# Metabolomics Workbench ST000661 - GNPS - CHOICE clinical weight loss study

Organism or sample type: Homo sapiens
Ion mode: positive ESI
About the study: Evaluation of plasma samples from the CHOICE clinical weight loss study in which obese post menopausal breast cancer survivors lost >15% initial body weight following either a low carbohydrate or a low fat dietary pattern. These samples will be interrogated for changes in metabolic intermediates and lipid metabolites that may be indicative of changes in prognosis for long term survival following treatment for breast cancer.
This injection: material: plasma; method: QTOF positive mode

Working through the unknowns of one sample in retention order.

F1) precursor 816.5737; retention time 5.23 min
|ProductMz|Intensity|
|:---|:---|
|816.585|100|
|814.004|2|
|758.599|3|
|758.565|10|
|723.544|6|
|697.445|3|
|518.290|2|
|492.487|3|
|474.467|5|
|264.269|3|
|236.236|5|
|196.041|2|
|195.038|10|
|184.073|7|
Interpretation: Best ion formula, uncertain: C44H83NO10P+.

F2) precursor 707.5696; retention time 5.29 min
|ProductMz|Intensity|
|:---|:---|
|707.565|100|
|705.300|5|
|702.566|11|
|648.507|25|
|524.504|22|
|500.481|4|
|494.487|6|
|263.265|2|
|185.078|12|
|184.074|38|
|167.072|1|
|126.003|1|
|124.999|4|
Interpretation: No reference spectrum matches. Ranked ion formulas (unconfirmed): C38H80N2O7P+, score 0.53. The first would be C38H79N2O7P as [M+H]+. Assuming C38H80N2O7P+: fragments: 524.504 C33H66NO3+, 184.074 C5H15NO4P+.

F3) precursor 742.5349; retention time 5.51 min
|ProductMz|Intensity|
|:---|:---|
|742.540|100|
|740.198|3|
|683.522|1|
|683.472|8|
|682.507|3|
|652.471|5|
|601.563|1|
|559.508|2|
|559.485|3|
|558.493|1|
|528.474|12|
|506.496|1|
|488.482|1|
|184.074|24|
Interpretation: Best ion formula, uncertain: C41H77NO8P+. Confidence 0.52.
Annotated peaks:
- 742.540 precursor
- 652.471 C37H67NO6P+ (C4H10O2 lost)
- 559.508 C37H67O3+ (C4H10NO5P lost)
- 559.485 C33H68O4P+ (C8H9NO4 lost)
- 488.482 C33H62NO+
- 184.074 C5H15NO4P+

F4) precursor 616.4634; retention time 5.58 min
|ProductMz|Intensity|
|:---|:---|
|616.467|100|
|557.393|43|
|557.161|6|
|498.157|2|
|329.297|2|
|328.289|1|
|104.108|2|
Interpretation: Likely the lipid LPC O-24:0 (C32H68NO6P, [M+Na]+). Confidence 0.73.
Annotated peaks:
- 616.467 precursor
- 557.393 C29H59NaO6P+ (C3H9N lost)
- 104.108 C5H14NO+

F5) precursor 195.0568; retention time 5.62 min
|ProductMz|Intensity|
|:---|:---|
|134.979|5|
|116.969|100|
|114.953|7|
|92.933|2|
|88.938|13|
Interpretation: Reads as inorganic or metal-containing ion. Confidence 0.80.

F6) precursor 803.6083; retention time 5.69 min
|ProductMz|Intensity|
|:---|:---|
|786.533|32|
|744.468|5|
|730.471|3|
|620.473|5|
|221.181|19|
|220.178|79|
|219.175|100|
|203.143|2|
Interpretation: Tentatively the lipid SM 42:7;O2 (C47H83N2O6P, [M+H]+). This ion alone may not settle the call. Confidence 0.59.
Annotated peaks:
- 219.175 C15H23O+

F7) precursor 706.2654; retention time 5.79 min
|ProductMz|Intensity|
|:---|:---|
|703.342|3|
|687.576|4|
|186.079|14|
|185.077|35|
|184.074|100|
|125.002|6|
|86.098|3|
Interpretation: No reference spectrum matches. No confident formula.

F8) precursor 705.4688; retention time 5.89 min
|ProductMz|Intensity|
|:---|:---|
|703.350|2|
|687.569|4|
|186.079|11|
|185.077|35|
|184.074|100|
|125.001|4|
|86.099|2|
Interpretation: Tentatively the lipid LPC 32:8 (C40H66NO7P, [M+H]+). The selected precursor is its M+1 isotope peak. Confidence 0.53.

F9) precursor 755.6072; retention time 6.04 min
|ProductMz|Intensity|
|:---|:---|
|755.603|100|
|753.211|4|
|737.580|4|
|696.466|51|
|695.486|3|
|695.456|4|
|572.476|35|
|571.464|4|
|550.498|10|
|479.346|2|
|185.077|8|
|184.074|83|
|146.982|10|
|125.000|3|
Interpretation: Ion C43H84N2O6P+, likely [M+H]+ of C43H83N2O6P; structure open.

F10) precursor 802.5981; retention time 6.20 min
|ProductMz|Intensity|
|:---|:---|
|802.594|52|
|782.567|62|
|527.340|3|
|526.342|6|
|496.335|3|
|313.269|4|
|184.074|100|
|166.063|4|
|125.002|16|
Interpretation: Ion C44H85NO9P+, likely [M+H]+ of C44H84NO9P; structure open. Confidence 0.77.
Annotated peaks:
- 802.594 precursor
- 184.074 C5H15NO4P+
- 166.063 C5H13NO3P+

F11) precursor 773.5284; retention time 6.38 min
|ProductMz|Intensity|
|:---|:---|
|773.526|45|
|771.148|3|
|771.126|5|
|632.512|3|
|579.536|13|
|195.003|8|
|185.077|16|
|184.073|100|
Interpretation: Best ion formula, uncertain: C45H75NO7P+. The selected precursor is its M+1 isotope peak. Confidence 0.70.

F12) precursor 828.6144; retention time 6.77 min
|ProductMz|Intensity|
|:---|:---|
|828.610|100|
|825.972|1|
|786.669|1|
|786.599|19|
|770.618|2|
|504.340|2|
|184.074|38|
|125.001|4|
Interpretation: Ion C46H87NO9P+, likely [M+H]+ of C46H86NO9P; structure open. Confidence 0.79.
Annotated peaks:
- 828.610 precursor
- 786.599 C44H85NO8P+ (C2H2O lost)
- 184.074 C5H15NO4P+
- 125.001 C2H6O4P+

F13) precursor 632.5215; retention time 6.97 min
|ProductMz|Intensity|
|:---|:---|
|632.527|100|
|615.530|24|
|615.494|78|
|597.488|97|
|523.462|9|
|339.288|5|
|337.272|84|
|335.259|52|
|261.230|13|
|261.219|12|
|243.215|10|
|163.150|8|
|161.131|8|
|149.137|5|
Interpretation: Composition C39H70NO5+; not identified further. A better scan would help confirm this.

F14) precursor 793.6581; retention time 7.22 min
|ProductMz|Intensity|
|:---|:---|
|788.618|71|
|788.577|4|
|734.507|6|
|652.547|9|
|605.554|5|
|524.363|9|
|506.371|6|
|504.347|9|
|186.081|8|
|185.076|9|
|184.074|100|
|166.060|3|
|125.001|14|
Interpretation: Likely the lipid SM 42:3;O2 (C47H91N2O6P, [M+H-H2O]+). Confidence 0.73.
Annotated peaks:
- 652.547 C39H75NO4P+ (C8H15NO lost)
- 184.074 C5H15NO4P+

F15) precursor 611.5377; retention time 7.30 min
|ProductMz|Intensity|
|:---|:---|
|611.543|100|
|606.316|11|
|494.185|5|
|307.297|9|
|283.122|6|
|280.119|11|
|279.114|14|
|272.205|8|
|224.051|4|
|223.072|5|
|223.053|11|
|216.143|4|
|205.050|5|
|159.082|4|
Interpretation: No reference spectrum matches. No confident formula.

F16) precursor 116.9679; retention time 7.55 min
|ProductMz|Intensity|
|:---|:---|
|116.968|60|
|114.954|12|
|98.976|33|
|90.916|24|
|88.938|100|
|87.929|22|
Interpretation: Reads as inorganic or metal-containing ion. Confidence 0.80.

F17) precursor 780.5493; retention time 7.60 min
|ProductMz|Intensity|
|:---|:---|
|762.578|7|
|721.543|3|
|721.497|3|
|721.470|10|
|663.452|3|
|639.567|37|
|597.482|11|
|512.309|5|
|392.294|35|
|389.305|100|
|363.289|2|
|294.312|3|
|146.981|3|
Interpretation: Ion C44H79NO8P+, likely [M+H]+ of C44H78NO8P; structure open. Confidence 0.79.
Annotated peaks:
- 389.305 C25H41O3+

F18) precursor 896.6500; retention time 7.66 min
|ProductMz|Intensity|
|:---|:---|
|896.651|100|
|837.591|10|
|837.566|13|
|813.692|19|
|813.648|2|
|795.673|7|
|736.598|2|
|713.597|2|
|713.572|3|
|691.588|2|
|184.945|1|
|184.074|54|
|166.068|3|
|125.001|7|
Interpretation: Best ion formula, uncertain: C52H92NNaO7P+. A better scan would help confirm this. Confidence 0.88.

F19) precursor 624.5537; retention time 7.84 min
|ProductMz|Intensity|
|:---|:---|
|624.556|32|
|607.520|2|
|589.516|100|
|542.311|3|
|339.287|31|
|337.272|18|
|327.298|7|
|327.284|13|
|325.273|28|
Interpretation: Best ion formula, uncertain: C38H74NO5+. A better scan would help confirm this.

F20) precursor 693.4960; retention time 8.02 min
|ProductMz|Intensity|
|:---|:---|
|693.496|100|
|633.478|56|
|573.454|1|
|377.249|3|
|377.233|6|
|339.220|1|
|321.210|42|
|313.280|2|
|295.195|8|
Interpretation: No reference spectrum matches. Ranked ion formulas (unconfirmed): C37H73O9S+, score 0.08. Losses from the precursor: C2H4O2 to 633.478.

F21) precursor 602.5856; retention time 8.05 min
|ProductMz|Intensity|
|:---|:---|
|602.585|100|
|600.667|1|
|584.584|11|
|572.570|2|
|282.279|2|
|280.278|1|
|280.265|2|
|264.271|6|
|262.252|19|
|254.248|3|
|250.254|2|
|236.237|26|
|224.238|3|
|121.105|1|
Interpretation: Tentatively the lipid Cer 40:2;O2 (C40H77NO3, [M+H-H2O]+). Confidence 0.52.
Annotated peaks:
- 602.585 precursor
- 282.279 C18H36NO+
- 280.265 C18H34NO+
- 262.252 C18H32N+
- 254.248 C16H32NO+
- 250.254 C17H32N+
- 236.237 C16H30N+
- 224.238 C15H30N+

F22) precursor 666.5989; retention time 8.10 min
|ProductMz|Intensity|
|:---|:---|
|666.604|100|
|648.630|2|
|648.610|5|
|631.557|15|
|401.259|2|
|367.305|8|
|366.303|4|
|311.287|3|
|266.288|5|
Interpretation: Best ion formula, uncertain: C41H80NO5+. A better scan would help confirm this.

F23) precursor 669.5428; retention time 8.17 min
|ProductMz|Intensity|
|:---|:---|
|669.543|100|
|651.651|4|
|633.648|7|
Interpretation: Composition C41H74NaO5+; not identified further. This ion alone may not settle the call.

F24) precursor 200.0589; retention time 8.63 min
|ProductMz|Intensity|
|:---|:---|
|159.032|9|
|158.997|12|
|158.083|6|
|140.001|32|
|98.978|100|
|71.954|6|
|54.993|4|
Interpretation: Probably not a sample metabolite as such: calcium adduct ion, CaC7H14NO3+. Confidence 0.58.

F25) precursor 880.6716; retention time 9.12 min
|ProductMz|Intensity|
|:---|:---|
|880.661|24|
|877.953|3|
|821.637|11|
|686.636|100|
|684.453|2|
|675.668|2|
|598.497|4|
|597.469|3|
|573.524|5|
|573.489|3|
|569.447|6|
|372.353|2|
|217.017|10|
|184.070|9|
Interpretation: Tentatively the lipid PC 41:1 (C49H96NO8P, [M+Na]+). This ion alone may not settle the call. Confidence 0.59.
Annotated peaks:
- 821.637 C47H91NaO7P+ (C2H5NO lost)
- 598.497 C35H69NO4P+

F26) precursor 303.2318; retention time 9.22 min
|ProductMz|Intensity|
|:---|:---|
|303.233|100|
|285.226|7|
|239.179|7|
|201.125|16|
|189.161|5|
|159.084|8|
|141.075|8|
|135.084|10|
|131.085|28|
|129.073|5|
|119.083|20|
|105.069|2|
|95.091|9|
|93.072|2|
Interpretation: Composition C20H31O2+; not identified further.

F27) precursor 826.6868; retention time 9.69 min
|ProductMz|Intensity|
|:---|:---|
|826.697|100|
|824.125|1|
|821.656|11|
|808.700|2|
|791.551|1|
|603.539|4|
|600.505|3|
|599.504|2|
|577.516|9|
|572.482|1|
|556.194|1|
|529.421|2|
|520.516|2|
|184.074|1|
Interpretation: Best ion formula, uncertain: C52H92NO6+. A better scan would help confirm this.

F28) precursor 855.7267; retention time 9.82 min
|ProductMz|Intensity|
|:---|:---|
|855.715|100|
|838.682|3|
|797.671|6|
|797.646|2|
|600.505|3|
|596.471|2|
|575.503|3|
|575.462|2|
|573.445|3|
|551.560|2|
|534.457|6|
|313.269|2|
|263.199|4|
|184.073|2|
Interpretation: Best ion formula, uncertain: C54H96NO6+. The selected precursor is its M+1 isotope peak.

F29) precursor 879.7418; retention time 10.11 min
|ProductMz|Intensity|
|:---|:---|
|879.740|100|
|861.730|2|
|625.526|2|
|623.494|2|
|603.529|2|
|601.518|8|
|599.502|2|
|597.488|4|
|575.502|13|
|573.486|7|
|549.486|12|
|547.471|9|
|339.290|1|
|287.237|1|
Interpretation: Best ion formula, uncertain: C57H99O6+.
Annotated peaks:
- 879.740 precursor
- 601.518 C39H69O4+
- 599.502 C39H67O4+
- 597.488 C39H65O4+
- 575.502 C37H67O4+
- 573.486 C37H65O4+
- 549.486 C35H65O4+
- 547.471 C35H63O4+
- 339.290 C21H39O3+
- 287.237 C20H31O+
